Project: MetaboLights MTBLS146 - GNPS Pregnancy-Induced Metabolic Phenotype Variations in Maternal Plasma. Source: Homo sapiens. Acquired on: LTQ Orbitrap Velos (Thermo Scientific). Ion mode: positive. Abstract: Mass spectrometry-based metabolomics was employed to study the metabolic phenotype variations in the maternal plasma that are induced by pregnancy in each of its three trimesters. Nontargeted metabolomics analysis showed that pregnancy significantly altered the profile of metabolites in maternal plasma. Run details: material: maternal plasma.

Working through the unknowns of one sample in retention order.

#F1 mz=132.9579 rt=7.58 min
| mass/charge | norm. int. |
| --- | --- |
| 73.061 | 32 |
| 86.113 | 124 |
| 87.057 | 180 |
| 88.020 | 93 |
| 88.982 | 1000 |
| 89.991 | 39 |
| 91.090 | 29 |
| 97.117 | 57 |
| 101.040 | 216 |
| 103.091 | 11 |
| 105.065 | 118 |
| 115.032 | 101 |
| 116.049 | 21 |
Likely inorganic or metal-containing ion. A better scan would help confirm this.

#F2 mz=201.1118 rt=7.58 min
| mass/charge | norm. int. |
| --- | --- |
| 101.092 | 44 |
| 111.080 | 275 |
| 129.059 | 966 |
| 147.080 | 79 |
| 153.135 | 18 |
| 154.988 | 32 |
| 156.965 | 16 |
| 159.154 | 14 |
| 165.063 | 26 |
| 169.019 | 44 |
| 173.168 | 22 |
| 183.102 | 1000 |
Ion formula probably C10H17O4+. A better scan would help confirm this.
Peaks:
  m/z 111.080 C7H11O+
  m/z 147.080 C10H11O+
  m/z 183.102 C10H15O3+

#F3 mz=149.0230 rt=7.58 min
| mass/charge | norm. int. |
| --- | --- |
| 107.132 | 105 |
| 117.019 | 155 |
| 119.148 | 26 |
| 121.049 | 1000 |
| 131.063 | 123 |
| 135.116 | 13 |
Ion formula probably C8H5O3+. A better scan would help confirm this. Much of the strong signal is not assigned to this ion.

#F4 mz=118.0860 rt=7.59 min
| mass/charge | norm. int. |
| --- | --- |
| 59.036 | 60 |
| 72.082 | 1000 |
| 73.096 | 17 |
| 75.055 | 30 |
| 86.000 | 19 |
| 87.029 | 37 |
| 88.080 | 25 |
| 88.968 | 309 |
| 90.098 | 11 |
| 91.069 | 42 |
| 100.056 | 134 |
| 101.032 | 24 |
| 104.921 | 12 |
Ion formula probably C5H12NO2+. Class: Carboxylic acids and derivatives.
Peaks:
  m/z 72.082 C4H10N+

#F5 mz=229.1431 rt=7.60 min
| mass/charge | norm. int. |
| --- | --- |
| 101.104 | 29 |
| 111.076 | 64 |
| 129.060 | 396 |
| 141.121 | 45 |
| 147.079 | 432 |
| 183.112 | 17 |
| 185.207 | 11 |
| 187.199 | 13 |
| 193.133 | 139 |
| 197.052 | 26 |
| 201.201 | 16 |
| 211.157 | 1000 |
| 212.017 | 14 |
Ion formula probably C12H21O4+. A better scan would help confirm this. Much of the strong signal is not assigned to this ion.

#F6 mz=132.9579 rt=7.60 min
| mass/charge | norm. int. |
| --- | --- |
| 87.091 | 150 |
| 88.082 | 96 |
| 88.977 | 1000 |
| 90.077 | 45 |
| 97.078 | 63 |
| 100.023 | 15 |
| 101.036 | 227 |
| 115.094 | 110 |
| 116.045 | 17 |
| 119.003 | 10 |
Likely inorganic or metal-containing ion. A better scan would help confirm this.

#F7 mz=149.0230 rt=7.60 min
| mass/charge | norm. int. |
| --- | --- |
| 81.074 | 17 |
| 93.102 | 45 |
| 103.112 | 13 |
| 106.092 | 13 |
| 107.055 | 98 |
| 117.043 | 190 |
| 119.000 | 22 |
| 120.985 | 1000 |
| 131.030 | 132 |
Ion formula probably C8H5O3+. A better scan would help confirm this. Much of the strong signal is not assigned to this ion.

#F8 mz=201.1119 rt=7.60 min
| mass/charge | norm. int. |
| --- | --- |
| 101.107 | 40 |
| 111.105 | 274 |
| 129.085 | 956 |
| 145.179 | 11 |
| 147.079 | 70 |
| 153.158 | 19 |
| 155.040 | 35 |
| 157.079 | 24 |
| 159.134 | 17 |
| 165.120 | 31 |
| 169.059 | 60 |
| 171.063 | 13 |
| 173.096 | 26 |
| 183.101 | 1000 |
Ion formula probably C10H17O4+. A better scan would help confirm this. Much of the strong signal is not assigned to this ion.

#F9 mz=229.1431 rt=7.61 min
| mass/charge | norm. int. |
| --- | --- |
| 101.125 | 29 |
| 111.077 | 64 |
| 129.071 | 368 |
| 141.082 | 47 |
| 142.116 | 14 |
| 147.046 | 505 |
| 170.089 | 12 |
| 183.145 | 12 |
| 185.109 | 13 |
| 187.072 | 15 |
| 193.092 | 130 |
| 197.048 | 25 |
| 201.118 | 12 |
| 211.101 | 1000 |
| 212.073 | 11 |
Ion formula probably C12H21O4+. A better scan would help confirm this. Much of the strong signal is not assigned to this ion.

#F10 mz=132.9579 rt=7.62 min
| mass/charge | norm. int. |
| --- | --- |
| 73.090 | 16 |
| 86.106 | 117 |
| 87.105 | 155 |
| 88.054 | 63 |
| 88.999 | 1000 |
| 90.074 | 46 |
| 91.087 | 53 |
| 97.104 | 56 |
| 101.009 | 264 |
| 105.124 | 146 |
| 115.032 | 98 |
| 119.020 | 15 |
Likely inorganic or metal-containing ion. A better scan would help confirm this.

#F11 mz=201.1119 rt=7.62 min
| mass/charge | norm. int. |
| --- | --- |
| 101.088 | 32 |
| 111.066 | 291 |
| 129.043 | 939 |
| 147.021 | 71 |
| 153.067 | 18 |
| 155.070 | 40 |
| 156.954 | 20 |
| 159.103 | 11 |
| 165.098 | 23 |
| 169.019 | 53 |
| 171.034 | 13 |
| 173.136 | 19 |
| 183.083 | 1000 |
Ion formula probably C10H17O4+. A better scan would help confirm this. Much of the strong signal is not assigned to this ion.

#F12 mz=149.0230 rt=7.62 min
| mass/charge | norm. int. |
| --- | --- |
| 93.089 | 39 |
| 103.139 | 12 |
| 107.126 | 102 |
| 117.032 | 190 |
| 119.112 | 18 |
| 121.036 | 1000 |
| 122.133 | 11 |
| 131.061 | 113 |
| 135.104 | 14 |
Ion formula probably C8H5O3+. A better scan would help confirm this. Much of the strong signal is not assigned to this ion.

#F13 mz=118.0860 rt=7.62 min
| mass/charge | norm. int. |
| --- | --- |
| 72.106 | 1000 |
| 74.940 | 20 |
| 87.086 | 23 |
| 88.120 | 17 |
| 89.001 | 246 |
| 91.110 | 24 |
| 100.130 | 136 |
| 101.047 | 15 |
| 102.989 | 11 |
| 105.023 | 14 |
Ion formula probably C5H12NO2+. A better scan would help confirm this. Much of the strong signal is not assigned to this ion.

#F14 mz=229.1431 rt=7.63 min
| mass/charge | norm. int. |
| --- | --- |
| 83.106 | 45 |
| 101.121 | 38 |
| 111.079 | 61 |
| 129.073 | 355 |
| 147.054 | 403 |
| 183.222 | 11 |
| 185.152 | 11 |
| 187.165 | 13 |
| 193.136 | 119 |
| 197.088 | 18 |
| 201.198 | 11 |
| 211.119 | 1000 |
The ion is C12H21O4+. A better scan would help confirm this. Much of the strong signal is not assigned to this ion.

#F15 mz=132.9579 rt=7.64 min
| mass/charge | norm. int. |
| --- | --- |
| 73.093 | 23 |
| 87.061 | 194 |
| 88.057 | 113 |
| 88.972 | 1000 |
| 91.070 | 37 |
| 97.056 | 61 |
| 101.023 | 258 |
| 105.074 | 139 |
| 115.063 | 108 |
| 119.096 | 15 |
Likely inorganic or metal-containing ion. A better scan would help confirm this.
